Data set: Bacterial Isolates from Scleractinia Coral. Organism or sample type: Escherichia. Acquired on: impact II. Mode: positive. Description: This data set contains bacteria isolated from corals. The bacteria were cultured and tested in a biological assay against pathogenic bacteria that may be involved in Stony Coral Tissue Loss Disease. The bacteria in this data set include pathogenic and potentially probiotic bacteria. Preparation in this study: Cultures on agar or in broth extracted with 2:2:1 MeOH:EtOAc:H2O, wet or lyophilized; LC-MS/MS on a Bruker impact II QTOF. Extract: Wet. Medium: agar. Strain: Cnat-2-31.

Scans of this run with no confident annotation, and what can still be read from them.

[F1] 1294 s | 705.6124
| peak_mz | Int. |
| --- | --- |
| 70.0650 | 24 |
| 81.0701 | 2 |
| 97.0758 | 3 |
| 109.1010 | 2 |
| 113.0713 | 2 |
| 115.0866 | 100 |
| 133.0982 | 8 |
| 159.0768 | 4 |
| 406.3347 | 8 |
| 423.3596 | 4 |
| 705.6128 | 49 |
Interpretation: Fragment formulas: 115.0866 C5H11N2O+, 70.0650 C4H8N+. C43H81N2O5+; most likely C43H80N2O5 as [M+H]+. No structure assigned. Estimated probability 0.99.
Ranked candidates for C43H80N2O5 [M+H]+: CCCCCCCCC=CCCCCCCCC(=O)OC(C=CCCCCCCCC)CCCCCCCCC(=O)NC(CCCN)C(=O)O (17%) | CCCCCCCCC=CCCCCCCCC(=O)OC(CCCCCCCC=CCCCCCCCC)CC(=O)NC(CCCN)C(=O)O (in silico) (8%) | CCCCCCC=CCC=CCCCCCCCCCC(=O)OC(CCCCCCCC)CCCCCCCC(=O)NC(CCCN)C(=O)O (4%) | something else (71%)

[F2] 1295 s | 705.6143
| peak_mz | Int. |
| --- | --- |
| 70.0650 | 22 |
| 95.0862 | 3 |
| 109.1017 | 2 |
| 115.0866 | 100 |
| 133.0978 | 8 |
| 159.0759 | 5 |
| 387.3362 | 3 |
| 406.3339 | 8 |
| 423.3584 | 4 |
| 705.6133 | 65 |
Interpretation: C43H81N2O5+; most likely C43H80N2O5 as [M+H]+. No structure assigned. Estimated probability 0.99.
Ranked candidates for C43H80N2O5 [M+H]+: CCCCCCCCC=CCCCCCCCC(=O)OC(C=CCCCCCCCC)CCCCCCCCC(=O)NC(CCCN)C(=O)O (17%) | CCCCCCCCC=CCCCCCCCC(=O)OC(CCCCCCCC=CCCCCCCCC)CC(=O)NC(CCCN)C(=O)O (in silico) (8%) | CCCCCCC=CCC=CCCCCCCCCCC(=O)OC(CCCCCCCC)CCCCCCCC(=O)NC(CCCN)C(=O)O (4%) | something else (71%)

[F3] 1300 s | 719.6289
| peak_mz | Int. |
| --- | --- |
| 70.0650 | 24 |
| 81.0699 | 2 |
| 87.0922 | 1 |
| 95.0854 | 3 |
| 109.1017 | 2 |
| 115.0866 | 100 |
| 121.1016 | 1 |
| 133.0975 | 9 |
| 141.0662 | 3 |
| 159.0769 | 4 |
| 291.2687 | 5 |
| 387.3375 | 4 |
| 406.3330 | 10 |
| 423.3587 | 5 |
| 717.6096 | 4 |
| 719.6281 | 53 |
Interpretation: C44H83N2O5+; most likely C44H82N2O5 as [M+H]+. No structure assigned. Likely class: Carboxylic acids and derivatives. Estimated probability 0.99.
Ranked candidates for C44H82N2O5 [M+H]+: CCCCCCCCC=CC(CCCCCCCCC(=O)NC(CCCN)C(=O)O)OC(=O)CCCCCCCC=CCCCCCCCCC (22%) | CCCCCCCCC=CCCCCCCCC(CC(=O)NC(CCCN)C(=O)O)OC(=O)CCCCCCCC=CCCCCCCCCC (in silico) (3%) | something else (75%)

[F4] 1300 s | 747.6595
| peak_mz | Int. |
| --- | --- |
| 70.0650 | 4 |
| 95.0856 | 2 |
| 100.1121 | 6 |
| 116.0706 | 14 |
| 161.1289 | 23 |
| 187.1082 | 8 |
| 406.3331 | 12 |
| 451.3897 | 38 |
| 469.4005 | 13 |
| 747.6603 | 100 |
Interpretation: Tentative formulas, best first: C46H87N2O5+ (score 0.68, explains 100%). Under C46H87N2O5+: assigned ions: 469.4005 C27H53N2O4+, 451.3897 C27H51N2O3+, 161.1289 C7H17N2O2+, 116.0706 C5H10NO2+. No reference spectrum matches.

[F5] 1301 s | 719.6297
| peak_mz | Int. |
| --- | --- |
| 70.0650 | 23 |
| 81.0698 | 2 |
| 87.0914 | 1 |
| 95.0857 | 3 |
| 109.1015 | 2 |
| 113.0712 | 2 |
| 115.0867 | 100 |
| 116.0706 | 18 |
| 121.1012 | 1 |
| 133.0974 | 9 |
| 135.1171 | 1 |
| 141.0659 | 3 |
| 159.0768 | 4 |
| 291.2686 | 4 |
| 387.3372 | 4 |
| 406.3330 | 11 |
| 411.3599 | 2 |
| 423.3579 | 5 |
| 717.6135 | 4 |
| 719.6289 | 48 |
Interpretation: C44H83N2O5+; most likely C44H82N2O5 as [M+H]+. No structure assigned. Likely class: Carboxylic acids and derivatives. Estimated probability 0.98.
Ranked candidates for C44H82N2O5 [M+H]+: CCCCCCCCC=CC(CCCCCCCCC(=O)NC(CCCN)C(=O)O)OC(=O)CCCCCCCC=CCCCCCCCCC (22%) | CCCCCCCCC=CCCCCCCCC(CC(=O)NC(CCCN)C(=O)O)OC(=O)CCCCCCCC=CCCCCCCCCC (in silico) (3%) | something else (75%)

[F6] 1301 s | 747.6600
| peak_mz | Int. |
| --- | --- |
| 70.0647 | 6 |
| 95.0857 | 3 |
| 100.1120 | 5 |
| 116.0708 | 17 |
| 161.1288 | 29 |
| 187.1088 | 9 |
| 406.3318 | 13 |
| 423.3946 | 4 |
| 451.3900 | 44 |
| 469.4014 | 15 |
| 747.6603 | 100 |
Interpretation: Small ions: 161.1288 C7H17N2O2+, 116.0708 C5H10NO2+, 100.1120 C6H14N+, 95.0857 C7H11+, 70.0647 C4H8N+. Tentative formulas, best first: C46H87N2O5+ (score 0.83, explains 91%). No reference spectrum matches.

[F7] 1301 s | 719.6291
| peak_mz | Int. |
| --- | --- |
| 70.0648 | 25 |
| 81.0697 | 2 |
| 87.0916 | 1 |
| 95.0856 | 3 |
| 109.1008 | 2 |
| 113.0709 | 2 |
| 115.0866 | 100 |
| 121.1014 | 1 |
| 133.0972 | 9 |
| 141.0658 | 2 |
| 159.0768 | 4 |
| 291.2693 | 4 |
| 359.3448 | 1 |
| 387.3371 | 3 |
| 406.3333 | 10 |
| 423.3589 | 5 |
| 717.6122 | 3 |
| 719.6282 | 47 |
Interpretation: Fragment formulas: 423.3589 C25H47N2O3+, 133.0972 C5H13N2O2+, 115.0866 C5H11N2O+, 70.0648 C4H8N+. C44H83N2O5+; most likely C44H82N2O5 as [M+H]+. No structure assigned. Likely class: Carboxylic acids and derivatives. Estimated probability 0.99.
Ranked candidates for C44H82N2O5 [M+H]+: CCCCCCCCC=CC(CCCCCCCCC(=O)NC(CCCN)C(=O)O)OC(=O)CCCCCCCC=CCCCCCCCCC (22%) | CCCCCCCCC=CCCCCCCCC(CC(=O)NC(CCCN)C(=O)O)OC(=O)CCCCCCCC=CCCCCCCCCC (in silico) (3%) | something else (75%)

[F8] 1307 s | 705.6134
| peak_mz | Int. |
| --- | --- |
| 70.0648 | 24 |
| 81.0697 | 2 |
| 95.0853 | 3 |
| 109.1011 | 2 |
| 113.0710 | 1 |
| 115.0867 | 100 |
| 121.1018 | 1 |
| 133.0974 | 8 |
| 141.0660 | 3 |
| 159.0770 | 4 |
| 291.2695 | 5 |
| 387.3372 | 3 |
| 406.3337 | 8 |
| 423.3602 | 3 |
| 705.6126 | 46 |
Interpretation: Assigned ions: 115.0867 C5H11N2O+, 70.0648 C4H8N+. C43H81N2O5+; most likely C43H80N2O5 as [M+H]+. No structure assigned. Estimated probability 0.99.
Ranked candidates for C43H80N2O5 [M+H]+: CCCCCCCCC=CCCCCCCCC(=O)OC(C=CCCCCCCCC)CCCCCCCCC(=O)NC(CCCN)C(=O)O (17%) | CCCCCCCCC=CCCCCCCCC(=O)OC(CCCCCCCC=CCCCCCCCC)CC(=O)NC(CCCN)C(=O)O (in silico) (8%) | CCCCCCC=CCC=CCCCCCCCCCC(=O)OC(CCCCCCCC)CCCCCCCC(=O)NC(CCCN)C(=O)O (4%) | something else (71%)
